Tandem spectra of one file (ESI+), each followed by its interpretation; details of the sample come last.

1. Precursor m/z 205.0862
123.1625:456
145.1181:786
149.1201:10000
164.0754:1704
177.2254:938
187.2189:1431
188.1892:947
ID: Ion formula C12H13O3+; adduct and structure open. A better scan would help confirm this. Some main peaks are unassigned, so the spectrum may be mixed. It comes off at 17.0 min.

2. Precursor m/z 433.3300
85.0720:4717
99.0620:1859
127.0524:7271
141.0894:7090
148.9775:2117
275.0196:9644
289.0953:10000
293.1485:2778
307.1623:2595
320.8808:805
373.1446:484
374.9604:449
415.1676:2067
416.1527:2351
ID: Ion formula probably C27H45O4+. A better scan would help confirm this. Some main peaks are unassigned, so the spectrum may be mixed. It comes off at 17.3 min.

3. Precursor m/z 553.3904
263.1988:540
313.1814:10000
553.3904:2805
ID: Ion formula probably C30H58NaO5S+. Another ion of the same compound would help confirm this. (p = 0.75). It comes off at 16.6 min.

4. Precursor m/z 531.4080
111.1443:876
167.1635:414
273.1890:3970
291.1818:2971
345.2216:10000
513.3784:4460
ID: Ion formula probably C30H59O5S+. A better scan would help confirm this. Some main peaks are unassigned, so the spectrum may be mixed. It comes off at 16.4 min.

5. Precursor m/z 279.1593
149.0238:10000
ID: Likely formula C16H22O4 ([M+H]+, ion C16H23O4+). Class: Benzene and substituted derivatives. A better scan would help confirm this. (p = 0.82). It comes off at 18.7 min.
Candidates for C16H22O4 [M+H]+, with the chance of each: Dibutyl phthalate, CCCCOC(=O)c1ccccc1C(=O)OCCCC, p=0.30; Octyl hydrogen phthalate, CCCCCCCCOC(=O)c1ccccc1C(=O)O, p=0.05; Diisobutyl phthalate, CC(C)COC(=O)c1ccccc1C(=O)OCC(C)C, p=0.04; something else, p=0.61

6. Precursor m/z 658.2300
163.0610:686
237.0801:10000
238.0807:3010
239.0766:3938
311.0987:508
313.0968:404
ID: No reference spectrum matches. Tentative formulas, best first: C37H40NO6S2+ 0.12. It comes off at 16.5 min.

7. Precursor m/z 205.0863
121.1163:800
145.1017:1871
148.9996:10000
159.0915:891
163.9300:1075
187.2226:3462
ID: Ion formula probably C12H13O3+. A better scan would help confirm this. Some main peaks are unassigned, so the spectrum may be mixed. It comes off at 17.6 min.

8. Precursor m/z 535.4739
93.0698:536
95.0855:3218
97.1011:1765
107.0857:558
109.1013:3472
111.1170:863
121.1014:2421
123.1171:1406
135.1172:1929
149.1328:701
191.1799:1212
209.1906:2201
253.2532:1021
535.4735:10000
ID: Fragment formulas: 121.1014 C9H13+, 109.1013 C8H13+, 95.0855 C7H11+. Ion formula probably C34H63O4+. It comes off at 17.9 min.

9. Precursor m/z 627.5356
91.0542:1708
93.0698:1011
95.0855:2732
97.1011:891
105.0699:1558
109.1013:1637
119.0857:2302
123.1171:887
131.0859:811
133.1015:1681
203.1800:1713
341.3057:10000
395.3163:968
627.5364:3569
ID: Fragment formulas: 341.3057 C21H41O3+, 203.1800 C15H23+, 119.0857 C9H11+, 95.0855 C7H11+. Ion formula probably C41H71O4+. It comes off at 16.9 min.

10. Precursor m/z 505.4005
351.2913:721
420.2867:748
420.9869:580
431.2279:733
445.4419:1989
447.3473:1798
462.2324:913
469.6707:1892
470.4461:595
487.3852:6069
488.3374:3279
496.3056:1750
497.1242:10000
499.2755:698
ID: Ion formula probably C30H53N2O4+. A better scan would help confirm this. Some main peaks are unassigned, so the spectrum may be mixed. It comes off at 16.4 min.

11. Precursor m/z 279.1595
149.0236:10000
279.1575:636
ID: Likely formula C16H22O4 ([M+H]+, ion C16H23O4+). Class: Benzene and substituted derivatives. (p = 0.80). It comes off at 17.6 min.
Candidates for C16H22O4 [M+H]+, with the chance of each: Dibutyl phthalate, CCCCOC(=O)c1ccccc1C(=O)OCCCC, p=0.30; Diisobutyl phthalate, CC(C)COC(=O)c1ccccc1C(=O)OCC(C)C, p=0.07; Octyl hydrogen phthalate, CCCCCCCCOC(=O)c1ccccc1C(=O)O, p=0.07; something else, p=0.56

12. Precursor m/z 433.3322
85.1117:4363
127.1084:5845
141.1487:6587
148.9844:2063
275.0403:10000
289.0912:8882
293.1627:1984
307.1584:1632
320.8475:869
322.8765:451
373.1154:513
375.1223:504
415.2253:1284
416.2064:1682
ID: Ion formula probably C27H45O4+. A better scan would help confirm this. Some main peaks are unassigned, so the spectrum may be mixed. It comes off at 17.7 min.

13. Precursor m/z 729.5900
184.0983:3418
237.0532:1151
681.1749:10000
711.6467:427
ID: Ion formula probably C41H82N2O6P+. A better scan would help confirm this. Some main peaks are unassigned, so the spectrum may be mixed. It comes off at 18.6 min.

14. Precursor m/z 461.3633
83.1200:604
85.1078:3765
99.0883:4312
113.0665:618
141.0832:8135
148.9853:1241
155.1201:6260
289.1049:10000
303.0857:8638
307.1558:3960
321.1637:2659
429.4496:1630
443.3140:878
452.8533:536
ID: Ion formula probably C29H49O4+. A better scan would help confirm this. Some main peaks are unassigned, so the spectrum may be mixed. It comes off at 17.9 min.

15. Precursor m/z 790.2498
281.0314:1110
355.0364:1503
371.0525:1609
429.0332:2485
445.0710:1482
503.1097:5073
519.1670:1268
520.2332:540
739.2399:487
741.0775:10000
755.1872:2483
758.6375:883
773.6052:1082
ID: Reads as siloxane background ion. A better scan would help confirm this. (p = 0.93). It comes off at 17.1 min.

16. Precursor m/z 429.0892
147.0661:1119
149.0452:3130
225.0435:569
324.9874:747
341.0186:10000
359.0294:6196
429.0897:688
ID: Reads as siloxane background ion. (p = 0.95). It comes off at 16.3 min.

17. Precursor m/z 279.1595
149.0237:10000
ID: Likely formula C16H22O4 ([M+H]+, ion C16H23O4+). Class: Benzene and substituted derivatives. (p = 0.81). It comes off at 18.3 min.
Candidates for C16H22O4 [M+H]+, with the chance of each: Dibutyl phthalate, CCCCOC(=O)c1ccccc1C(=O)OCCCC, p=0.30; Octyl hydrogen phthalate, CCCCCCCCOC(=O)c1ccccc1C(=O)O, p=0.06; Diisobutyl phthalate, CC(C)COC(=O)c1ccccc1C(=O)OCC(C)C, p=0.06; something else, p=0.58

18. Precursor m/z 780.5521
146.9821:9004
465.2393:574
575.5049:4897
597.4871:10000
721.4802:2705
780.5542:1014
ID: Peaks explained: 721.4802 C39H71NaO8P+, 575.5049 C37H67O4+, 465.2393 C23H39NaO6P+, 146.9821 C2H5NaO4P+. Likely formula C42H80NO8P ([M+Na]+, ion C42H80NNaO8P+). Class: Glycerophospholipids. (p = 0.83). It comes off at 18.8 min.

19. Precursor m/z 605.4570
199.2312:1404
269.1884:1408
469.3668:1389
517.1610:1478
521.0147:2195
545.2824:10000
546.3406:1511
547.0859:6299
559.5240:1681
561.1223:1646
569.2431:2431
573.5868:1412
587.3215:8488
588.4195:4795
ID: Ion formula probably C40H61O4+. A better scan would help confirm this. It comes off at 16.7 min.

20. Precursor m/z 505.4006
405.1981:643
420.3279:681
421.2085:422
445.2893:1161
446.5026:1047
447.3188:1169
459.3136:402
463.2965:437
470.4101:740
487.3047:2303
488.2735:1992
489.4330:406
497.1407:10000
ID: Ion formula probably C30H53N2O4+. A better scan would help confirm this. Some main peaks are unassigned, so the spectrum may be mixed. It comes off at 17.0 min.

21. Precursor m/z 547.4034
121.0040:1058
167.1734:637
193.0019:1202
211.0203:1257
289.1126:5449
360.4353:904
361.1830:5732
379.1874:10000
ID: Ion formula probably C30H59O6S+. A better scan would help confirm this. Some main peaks are unassigned, so the spectrum may be mixed. It comes off at 16.7 min.

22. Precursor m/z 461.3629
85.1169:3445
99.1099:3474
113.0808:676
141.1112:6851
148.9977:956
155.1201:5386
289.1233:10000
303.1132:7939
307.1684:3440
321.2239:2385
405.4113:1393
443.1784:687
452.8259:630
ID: Ion formula C29H49O4+; adduct and structure open. A better scan would help confirm this. Some main peaks are unassigned, so the spectrum may be mixed. It comes off at 18.2 min.

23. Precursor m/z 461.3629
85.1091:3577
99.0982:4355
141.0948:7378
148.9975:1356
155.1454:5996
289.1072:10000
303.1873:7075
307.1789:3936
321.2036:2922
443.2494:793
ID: Ion formula probably C29H49O4+. A better scan would help confirm this. Some main peaks are unassigned, so the spectrum may be mixed. It comes off at 17.4 min.

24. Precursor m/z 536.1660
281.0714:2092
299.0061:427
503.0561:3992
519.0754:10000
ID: Reads as siloxane background ion. A better scan would help confirm this. (p = 0.93). It comes off at 18.7 min.

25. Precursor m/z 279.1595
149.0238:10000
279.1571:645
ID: Likely formula C16H22O4 ([M+H]+, ion C16H23O4+). Class: Benzene and substituted derivatives. (p = 0.81). It comes off at 17.1 min.
Candidates for C16H22O4 [M+H]+, with the chance of each: Octyl hydrogen phthalate, CCCCCCCCOC(=O)c1ccccc1C(=O)O, p=0.28; Dibutyl phthalate, CCCCOC(=O)c1ccccc1C(=O)OCCCC, p=0.07; Diisobutyl phthalate, CC(C)COC(=O)c1ccccc1C(=O)OCC(C)C, p=0.07; something else, p=0.58

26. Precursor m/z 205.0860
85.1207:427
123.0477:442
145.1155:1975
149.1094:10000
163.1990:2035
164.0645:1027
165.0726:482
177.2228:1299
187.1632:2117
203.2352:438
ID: Ion formula probably C12H13O3+. A better scan would help confirm this. Some main peaks are unassigned, so the spectrum may be mixed. It comes off at 18.1 min.

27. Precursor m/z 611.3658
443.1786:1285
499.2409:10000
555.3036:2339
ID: Peaks explained: 555.3036 C36H44O3P+, 499.2409 C32H36O3P+, 443.1786 C28H28O3P+. Ion formula probably C40H52O3P+. Class: Benzene and substituted derivatives. (p = 0.66). It comes off at 16.3 min.
Candidates for C40H51O3P [M+H]+, with the chance of each: CC(C)(C)c1ccc(OP(Oc2ccc(-c3ccccc3)cc2)Oc2ccc(C(C)(C)C)cc2C(C)(C)C)c(C(C)(C)C)c1 (in silico), p=0.10; something else, p=0.90

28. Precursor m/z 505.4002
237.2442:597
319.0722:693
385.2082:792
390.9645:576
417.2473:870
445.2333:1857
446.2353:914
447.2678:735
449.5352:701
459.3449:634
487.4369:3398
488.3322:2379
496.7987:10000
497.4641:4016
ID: Ion formula probably C30H53N2O4+. A better scan would help confirm this. Some main peaks are unassigned, so the spectrum may be mixed. It comes off at 18.2 min.

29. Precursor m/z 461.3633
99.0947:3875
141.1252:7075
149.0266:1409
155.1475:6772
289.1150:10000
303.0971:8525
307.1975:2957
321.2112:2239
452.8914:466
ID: Ion formula probably C29H49O4+. A better scan would help confirm this. Some main peaks are unassigned, so the spectrum may be mixed. It comes off at 17.0 min.

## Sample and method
Instrument: LTQ Velos ETD
Study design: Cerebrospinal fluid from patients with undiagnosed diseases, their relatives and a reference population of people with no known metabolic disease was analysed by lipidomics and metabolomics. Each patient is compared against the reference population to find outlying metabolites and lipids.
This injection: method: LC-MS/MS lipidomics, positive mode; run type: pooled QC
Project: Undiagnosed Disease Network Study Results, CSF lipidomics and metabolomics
